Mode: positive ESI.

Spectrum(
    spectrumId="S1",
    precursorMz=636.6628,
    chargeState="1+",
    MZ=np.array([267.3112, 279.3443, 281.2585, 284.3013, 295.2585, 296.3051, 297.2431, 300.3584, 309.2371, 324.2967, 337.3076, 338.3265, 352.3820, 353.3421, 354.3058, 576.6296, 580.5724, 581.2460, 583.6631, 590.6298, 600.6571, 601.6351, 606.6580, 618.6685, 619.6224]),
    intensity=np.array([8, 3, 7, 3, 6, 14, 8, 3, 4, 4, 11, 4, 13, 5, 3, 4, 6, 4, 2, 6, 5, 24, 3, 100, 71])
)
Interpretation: The ion is C42H86NO2+. A better scan would help confirm this. RT 67.7 min.

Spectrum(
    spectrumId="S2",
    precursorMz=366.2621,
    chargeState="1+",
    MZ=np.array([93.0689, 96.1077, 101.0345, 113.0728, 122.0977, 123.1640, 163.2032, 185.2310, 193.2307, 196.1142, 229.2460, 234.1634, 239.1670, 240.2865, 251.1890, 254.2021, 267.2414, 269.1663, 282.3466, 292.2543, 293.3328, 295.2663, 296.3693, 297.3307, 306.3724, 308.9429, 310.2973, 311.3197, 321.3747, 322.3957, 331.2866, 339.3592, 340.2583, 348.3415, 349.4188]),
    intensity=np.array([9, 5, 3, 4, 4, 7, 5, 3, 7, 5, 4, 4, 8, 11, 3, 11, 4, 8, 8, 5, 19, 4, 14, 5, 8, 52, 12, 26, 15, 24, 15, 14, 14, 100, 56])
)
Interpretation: Ion formula probably C21H36NO4+. RT 67.7 min.

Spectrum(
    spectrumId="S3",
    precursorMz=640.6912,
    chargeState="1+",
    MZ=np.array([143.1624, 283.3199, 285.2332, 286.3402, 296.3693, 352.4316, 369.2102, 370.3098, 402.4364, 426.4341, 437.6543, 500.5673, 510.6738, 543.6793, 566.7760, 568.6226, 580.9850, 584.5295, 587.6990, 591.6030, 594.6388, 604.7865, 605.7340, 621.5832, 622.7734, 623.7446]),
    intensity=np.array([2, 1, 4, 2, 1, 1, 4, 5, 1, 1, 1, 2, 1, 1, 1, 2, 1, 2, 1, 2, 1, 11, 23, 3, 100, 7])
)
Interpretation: Reads as inorganic or metal-containing ion. RT 68.0 min.

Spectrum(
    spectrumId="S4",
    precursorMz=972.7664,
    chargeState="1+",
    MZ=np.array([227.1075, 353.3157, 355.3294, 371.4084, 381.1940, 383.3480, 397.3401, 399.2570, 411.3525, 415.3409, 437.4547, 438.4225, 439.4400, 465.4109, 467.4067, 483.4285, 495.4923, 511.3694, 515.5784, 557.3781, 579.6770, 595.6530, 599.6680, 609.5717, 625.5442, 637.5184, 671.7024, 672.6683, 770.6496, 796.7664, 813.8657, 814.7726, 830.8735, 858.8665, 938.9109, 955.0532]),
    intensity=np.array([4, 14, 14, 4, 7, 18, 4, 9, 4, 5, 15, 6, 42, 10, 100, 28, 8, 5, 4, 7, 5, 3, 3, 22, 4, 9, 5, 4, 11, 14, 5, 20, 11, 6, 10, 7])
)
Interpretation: Ion formula probably C55H106NO12+. RT 68.1 min.

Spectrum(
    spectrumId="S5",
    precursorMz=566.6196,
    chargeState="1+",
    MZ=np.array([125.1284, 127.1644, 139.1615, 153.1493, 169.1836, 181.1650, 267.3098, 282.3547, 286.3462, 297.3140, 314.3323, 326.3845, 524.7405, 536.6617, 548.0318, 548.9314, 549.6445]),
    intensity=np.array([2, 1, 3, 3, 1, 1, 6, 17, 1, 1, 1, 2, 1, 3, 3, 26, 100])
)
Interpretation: Ion formula probably C38H80NO+. A better scan would help confirm this. RT 68.2 min.

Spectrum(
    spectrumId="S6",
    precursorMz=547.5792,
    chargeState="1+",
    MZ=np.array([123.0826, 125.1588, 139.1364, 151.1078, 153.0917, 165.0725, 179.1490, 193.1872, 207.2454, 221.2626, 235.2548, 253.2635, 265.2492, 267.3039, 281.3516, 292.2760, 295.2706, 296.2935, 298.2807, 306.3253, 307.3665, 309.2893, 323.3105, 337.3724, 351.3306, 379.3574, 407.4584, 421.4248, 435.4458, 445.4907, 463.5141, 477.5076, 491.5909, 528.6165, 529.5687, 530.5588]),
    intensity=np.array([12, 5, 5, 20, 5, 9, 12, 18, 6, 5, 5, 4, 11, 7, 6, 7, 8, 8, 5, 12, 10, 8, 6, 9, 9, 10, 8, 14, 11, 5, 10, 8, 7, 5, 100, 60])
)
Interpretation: Ion formula probably C38H75O+. RT 68.3 min.

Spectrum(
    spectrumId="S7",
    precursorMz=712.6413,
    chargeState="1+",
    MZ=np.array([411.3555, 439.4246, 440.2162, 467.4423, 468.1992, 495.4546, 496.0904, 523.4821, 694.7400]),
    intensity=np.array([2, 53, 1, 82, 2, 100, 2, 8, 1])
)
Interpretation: Ion formula probably C43H86NO6+. A better scan would help confirm this. RT 68.3 min.

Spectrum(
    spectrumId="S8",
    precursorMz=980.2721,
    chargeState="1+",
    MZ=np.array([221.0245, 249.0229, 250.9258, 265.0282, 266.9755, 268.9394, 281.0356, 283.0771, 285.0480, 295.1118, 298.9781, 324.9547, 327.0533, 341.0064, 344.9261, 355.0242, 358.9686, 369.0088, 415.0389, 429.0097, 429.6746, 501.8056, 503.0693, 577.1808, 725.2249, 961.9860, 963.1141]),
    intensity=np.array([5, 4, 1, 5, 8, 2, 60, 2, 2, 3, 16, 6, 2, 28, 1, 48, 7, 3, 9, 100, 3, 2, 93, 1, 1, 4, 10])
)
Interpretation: Reads as siloxane background ion. A better scan would help confirm this. RT 68.4 min.

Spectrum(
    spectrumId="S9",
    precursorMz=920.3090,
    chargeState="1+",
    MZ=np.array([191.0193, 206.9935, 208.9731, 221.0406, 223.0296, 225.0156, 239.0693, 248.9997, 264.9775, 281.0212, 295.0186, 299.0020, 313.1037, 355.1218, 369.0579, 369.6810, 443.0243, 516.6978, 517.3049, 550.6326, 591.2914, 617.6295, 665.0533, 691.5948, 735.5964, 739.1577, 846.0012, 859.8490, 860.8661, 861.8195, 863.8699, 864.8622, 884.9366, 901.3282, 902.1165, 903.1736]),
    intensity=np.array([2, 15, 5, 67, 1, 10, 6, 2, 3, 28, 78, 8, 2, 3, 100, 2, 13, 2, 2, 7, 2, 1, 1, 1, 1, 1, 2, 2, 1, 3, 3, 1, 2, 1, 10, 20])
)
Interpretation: Reads as siloxane background ion. A better scan would help confirm this. RT 68.4 min.

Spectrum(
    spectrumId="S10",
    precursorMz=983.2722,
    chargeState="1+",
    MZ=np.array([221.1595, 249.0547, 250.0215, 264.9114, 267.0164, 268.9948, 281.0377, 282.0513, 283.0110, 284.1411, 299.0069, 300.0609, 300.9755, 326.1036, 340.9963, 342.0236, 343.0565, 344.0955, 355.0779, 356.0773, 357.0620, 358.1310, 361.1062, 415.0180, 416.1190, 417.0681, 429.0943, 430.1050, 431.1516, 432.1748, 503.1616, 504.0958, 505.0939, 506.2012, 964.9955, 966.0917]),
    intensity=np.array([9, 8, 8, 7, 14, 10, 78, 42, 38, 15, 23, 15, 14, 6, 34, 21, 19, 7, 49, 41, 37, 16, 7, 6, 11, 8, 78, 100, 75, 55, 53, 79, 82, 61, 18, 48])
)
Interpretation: Reads as siloxane background ion. A better scan would help confirm this. RT 68.4 min.

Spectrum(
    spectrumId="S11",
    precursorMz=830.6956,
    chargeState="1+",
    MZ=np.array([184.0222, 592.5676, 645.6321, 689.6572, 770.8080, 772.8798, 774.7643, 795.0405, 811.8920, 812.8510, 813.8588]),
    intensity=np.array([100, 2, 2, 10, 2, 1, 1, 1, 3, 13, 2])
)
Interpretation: Ion formula probably C48H97NO7P+. A better scan would help confirm this. RT 68.5 min.

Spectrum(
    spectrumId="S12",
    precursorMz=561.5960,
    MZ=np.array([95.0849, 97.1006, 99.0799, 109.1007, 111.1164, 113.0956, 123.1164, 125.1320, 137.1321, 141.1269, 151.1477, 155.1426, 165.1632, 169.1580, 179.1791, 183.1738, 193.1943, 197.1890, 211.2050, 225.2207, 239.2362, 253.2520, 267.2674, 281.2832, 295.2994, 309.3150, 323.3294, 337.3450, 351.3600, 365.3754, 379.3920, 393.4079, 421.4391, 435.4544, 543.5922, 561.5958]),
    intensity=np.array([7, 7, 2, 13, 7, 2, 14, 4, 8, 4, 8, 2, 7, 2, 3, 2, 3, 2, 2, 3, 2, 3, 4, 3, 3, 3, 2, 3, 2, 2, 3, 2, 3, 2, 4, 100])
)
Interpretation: Ion formula probably C39H77O+. RT 68.5 min.
Chance of each structure for C39H76O [M+H]+: nonatriacont-30-en-2-one, CCCCCCCCC=CCCCCCCCCCCCCCCCCCCCCCCCCCCCC(C)=O 0.35 | not listed 0.65
Assigned peaks: m/z 561.5958 C39H77O+ (precursor) | m/z 435.4544 C30H59O+ (loss of C9H18) | m/z 421.4391 C29H57O+ (loss of C10H20) | m/z 393.4079 C27H53O+ (loss of C12H24) | m/z 379.3920 C26H51O+ (loss of C13H26) | m/z 365.3754 C25H49O+ (loss of C14H28) | m/z 351.3600 C24H47O+ | m/z 337.3450 C23H45O+ | m/z 323.3294 C22H43O+ | m/z 309.3150 C21H41O+ | m/z 295.2994 C20H39O+ | m/z 281.2832 C19H37O+ | m/z 267.2674 C18H35O+ | m/z 253.2520 C17H33O+ | m/z 239.2362 C16H31O+ | m/z 225.2207 C15H29O+ | m/z 211.2050 C14H27O+ | m/z 197.1890 C13H25O+ | m/z 193.1943 C14H25+ | m/z 183.1738 C12H23O+ | m/z 179.1791 C13H23+ | m/z 169.1580 C11H21O+ | m/z 165.1632 C12H21+ | m/z 155.1426 C10H19O+ | m/z 151.1477 C11H19+ | m/z 141.1269 C9H17O+ | m/z 137.1321 C10H17+ | m/z 125.1320 C9H17+ | m/z 123.1164 C9H15+ | m/z 113.0956 C7H13O+ | m/z 111.1164 C8H15+ | m/z 109.1007 C8H13+ | m/z 99.0799 C6H11O+ | m/z 97.1006 C7H13+ | m/z 95.0849 C7H11+

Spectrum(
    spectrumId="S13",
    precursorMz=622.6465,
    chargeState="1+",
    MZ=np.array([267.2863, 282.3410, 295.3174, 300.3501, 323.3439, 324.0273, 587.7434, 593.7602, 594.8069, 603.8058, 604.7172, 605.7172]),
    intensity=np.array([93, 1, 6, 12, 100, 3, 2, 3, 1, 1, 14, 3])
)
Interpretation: Ion formula probably C41H84NO2+. A better scan would help confirm this. Much of the strong signal is not assigned to this ion. RT 68.6 min.

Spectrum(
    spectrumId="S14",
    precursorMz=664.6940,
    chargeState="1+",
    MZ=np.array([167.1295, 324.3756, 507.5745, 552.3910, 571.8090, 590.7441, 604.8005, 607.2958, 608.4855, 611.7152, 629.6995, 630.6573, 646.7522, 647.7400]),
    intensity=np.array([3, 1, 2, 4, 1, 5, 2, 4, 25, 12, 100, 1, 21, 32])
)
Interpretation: The ion is C44H90NO2+. A better scan would help confirm this. Much of the strong signal is not assigned to this ion. RT 69.0 min.

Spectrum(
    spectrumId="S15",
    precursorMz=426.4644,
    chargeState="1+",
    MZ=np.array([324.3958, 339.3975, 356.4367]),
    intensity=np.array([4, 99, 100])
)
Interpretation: Ion formula probably C28H60NO+. RT 69.1 min.

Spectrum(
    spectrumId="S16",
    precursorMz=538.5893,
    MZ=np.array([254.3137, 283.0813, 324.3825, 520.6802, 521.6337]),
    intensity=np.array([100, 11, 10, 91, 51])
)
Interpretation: Reads as inorganic or metal-containing ion. A better scan would help confirm this. RT 69.1 min.

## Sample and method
Source: Homo sapiens
Acquired on: LTQ Orbitrap Velos
Sample metadata: treatment: icMERS-CoV infection; method: lipidomics, positive mode, HSS T3 column, LTQ Orbitrap Velos; time: 24 h; material: primary human microvascular endothelial cells; extract: MPLEx chloroform phase (lipids)
Title: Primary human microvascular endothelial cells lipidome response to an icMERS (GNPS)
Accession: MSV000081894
